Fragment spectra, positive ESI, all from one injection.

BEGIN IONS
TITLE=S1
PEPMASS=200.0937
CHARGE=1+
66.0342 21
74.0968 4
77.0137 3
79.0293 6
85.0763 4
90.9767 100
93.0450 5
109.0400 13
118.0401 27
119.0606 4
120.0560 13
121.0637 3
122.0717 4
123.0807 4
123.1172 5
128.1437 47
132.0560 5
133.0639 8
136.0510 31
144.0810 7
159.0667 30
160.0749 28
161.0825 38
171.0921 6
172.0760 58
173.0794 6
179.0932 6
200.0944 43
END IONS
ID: Ion formula probably C10H10N5+. This spectrum alone may not be enough to confirm it. Elutes at 8.2 min.

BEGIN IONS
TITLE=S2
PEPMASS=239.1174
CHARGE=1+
55.0548 2 C4H7+ (loss of C11H8N2O)
57.0704 2 C4H9+ (loss of C11H6N2O)
60.0449 3 C2H6NO+ (loss of C13H9N)
69.0702 5 C5H9+ (loss of C10H6N2O)
80.0496 2 C5H6N+ (loss of C10H9NO)
83.0857 3
89.0597 12
90.9769 3
91.8903 2
94.0651 4 C6H8N+ (loss of C9H7NO)
97.1013 3
100.1122 3
111.1169 3
118.0653 6 C8H8N+ (loss of C7H7NO)
121.1016 2
123.0806 4 C8H11O+ (loss of C7H4N2)
133.0863 2
135.1171 3
146.0604 25 C9H8NO+ (loss of C6H7N)
147.0683 26 C9H9NO+•
148.0714 3
160.0757 5 C10H10NO+ (loss of C5H5N)
198.0918 10 C13H12NO+ (loss of C2H3N)
198.2223 10
211.1233 5 C14H15N2+ (loss of CO)
222.0918 2 C15H12NO+ (loss of NH3)
224.0946 3
239.1180 100 C15H15N2O+ precursor
END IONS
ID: Ion formula probably C15H15N2O+. Elutes at 8.2 min.

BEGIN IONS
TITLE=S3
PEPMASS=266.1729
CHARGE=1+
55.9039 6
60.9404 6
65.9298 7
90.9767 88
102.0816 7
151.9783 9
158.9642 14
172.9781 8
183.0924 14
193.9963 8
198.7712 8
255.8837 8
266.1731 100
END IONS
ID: Ion formula C13H25NNaO3+; adduct and structure open. Another ion of the same compound would help confirm this. Much of the strong signal is not assigned to this ion. Elutes at 8.3 min.

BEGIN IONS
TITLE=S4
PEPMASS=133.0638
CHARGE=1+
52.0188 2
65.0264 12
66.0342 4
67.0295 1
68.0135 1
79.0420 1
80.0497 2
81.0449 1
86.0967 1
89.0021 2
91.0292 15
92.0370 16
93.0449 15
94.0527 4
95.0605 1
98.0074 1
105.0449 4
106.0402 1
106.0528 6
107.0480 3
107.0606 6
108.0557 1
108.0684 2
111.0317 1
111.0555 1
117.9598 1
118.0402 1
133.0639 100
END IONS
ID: Losses from the precursor: HCN to 106.0528. Small ions: 118.0402 C6H4N3+, 106.0402 C5H4N3+, 105.0449 C6H5N2+, 93.0449 C5H5N2+, 91.0292 C5H3N2+, 86.0967 C5H12N+, 67.0295 C3H3N2+, 66.0342 C4H4N+. Elutes at 8.1 min.

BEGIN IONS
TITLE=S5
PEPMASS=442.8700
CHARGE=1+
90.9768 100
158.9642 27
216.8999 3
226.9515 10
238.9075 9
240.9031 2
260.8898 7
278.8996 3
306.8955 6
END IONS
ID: Reads as inorganic or metal-containing ion. Elutes at 8.3 min.

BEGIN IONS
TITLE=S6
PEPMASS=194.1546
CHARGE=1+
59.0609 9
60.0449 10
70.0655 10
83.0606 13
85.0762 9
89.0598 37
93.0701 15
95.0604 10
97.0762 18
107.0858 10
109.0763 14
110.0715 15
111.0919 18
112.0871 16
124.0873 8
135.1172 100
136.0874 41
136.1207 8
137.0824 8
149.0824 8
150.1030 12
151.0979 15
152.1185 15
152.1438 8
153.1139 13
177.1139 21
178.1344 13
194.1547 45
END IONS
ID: Ion formula probably C12H20NO+. This scan alone may not settle the call. Elutes at 8.1 min.

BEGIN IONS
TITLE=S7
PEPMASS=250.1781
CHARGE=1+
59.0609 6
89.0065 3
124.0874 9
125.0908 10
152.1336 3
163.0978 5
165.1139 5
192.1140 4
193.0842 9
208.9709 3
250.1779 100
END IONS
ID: Ion formula C13H25NNaO2+; adduct and structure open. Another ion of the same compound would help confirm this. Elutes at 8.2 min.

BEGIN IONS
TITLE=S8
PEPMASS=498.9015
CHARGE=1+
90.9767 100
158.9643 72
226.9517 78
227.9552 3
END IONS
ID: Reads as salt cluster ion (C7H3O10F6Na6+). Elutes at 8.2 min.

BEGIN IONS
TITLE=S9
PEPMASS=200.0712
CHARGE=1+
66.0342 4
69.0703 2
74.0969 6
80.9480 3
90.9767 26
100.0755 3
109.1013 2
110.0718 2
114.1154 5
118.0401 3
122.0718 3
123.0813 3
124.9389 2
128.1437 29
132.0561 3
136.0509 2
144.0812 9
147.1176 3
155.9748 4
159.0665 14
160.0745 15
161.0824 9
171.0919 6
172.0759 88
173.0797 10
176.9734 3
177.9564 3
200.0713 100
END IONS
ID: Losses from the precursor: CO to 172.0759. Small ions: 144.0812 C10H10N+. Elutes at 8.3 min.

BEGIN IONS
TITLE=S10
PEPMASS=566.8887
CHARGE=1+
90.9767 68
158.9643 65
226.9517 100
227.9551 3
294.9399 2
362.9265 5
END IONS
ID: Reads as inorganic or metal-containing ion. Elutes at 8.2 min.

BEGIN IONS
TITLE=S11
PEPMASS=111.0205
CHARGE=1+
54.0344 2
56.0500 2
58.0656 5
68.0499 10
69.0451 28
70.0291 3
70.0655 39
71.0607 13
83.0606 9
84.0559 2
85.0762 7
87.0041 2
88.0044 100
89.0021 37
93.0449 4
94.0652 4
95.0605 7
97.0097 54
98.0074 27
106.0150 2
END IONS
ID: Unknown. Elutes at 8.3 min.

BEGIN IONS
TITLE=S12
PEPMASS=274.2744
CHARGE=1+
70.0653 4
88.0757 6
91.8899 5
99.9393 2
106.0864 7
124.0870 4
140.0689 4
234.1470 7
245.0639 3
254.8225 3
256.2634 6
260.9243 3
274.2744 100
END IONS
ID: Likely formula C16H35NO2 ([M+H]+, ion C16H36NO2+). Elutes at 8.2 min.

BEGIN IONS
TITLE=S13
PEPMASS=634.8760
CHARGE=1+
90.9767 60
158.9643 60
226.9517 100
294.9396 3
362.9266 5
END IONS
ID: Reads as inorganic or metal-containing ion. Elutes at 8.3 min.

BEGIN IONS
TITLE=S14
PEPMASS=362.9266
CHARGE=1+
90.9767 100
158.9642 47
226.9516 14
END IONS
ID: Reads as salt cluster ion (C5H5O10Na6+). Elutes at 8.2 min.

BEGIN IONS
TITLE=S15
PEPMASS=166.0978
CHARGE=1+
56.0501 2
59.0609 7 C2H7N2+ (loss of C6H5NO)
83.0606 11 C4H7N2+ (loss of C4H5NO)
84.0445 2
107.0605 14 C6H7N2+ (loss of C2H5NO)
109.0763 5 C6H9N2+ (loss of C2H3NO)
120.0812 2
122.0716 6 C6H8N3+ (loss of C2H4O)
123.0796 2
123.0920 3
124.0397 2
124.0873 100 C6H10N3+ (loss of C2H2O)
125.0714 12 C6H9N2O+ (loss of C2H3N)
125.0825 55
125.0898 7
148.0873 19 C8H10N3+ (loss of H2O)
149.0713 2
149.0830 3
149.0903 3
150.1029 5
166.0978 33 C8H12N3O+ precursor
END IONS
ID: Likely formula C8H11N3O ([M+H]+, ion C8H12N3O+). Elutes at 8.3 min.
Possible structures for C8H11N3O [M+H]+ (probability): N-(2,5-dimethylpyrimidin-4-yl)acetamide, CC(=O)Nc1nc(C)ncc1C (in silico) 0.09; CC(=O)Nc1cnc(C)nc1C (in silico) 0.04; CC(=O)Nc1nc(C)cnc1C (in silico) 0.04; not listed 0.83

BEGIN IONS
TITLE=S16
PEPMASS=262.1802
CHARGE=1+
53.9056 1
57.0704 6 C4H9+
58.0657 27 C3H8N+
86.0967 2 C5H12N+ (loss of C11H12O2)
124.0872 5
138.1030 5
189.0914 7 C12H13O2+ (loss of C4H11N)
213.0993 2
222.0528 9
244.1201 2
262.1805 100 C16H24NO2+ precursor
END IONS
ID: Ion formula C16H24NO2+; adduct and structure open. This scan alone may not settle the call. Elutes at 8.2 min.
Possible structures for C16H25NO3 [M+H-H2O]+ (probability): Axomadol, COc1cccc(C2(O)CC(O)CCC2CN(C)C)c1 0.26; not listed 0.74

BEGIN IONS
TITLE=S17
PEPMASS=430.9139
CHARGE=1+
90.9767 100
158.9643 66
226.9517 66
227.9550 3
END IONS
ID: Reads as salt cluster ion (C6H6O12Na7+). Elutes at 8.2 min.

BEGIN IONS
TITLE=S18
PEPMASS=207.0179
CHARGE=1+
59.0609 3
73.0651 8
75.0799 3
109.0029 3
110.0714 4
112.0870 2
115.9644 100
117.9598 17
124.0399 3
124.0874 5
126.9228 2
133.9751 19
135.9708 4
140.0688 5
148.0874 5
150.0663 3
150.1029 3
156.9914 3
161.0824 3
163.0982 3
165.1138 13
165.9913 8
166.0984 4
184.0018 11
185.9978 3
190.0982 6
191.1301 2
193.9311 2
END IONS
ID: Reads as inorganic or metal-containing ion. This scan alone may not settle the call. Elutes at 8.3 min.

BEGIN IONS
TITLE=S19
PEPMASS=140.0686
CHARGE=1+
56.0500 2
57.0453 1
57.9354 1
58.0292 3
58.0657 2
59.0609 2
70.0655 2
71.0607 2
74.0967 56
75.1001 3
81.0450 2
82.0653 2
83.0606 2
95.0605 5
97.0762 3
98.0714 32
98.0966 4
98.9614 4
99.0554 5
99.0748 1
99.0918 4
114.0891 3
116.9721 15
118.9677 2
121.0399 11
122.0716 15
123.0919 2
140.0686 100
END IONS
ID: Small ions: 99.0554 C4H7N2O+, 98.0714 C4H8N3+, 95.0605 C5H7N2+. Elutes at 8.3 min.

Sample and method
Organism or sample type: Homo sapiens
Mass spectrometer: Q Exactive
Preparation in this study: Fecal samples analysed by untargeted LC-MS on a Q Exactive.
Clinical group: inflammatory bowel disease
Material: feces
Dataset: IBD Stool Samples Metabolomics
Tags: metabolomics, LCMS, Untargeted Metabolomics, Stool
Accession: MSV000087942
